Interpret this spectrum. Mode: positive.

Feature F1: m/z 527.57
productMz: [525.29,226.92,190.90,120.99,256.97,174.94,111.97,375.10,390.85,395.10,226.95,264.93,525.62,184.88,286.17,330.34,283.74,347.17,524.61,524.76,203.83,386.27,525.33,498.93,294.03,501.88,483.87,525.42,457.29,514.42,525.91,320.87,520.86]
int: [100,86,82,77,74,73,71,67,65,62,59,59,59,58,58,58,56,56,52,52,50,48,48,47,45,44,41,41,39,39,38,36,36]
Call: Likely inorganic or metal-containing ion. Elutes at 541 s.

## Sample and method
Species named by the depositors: Homo sapiens
Mass spectrometer: maXis
Study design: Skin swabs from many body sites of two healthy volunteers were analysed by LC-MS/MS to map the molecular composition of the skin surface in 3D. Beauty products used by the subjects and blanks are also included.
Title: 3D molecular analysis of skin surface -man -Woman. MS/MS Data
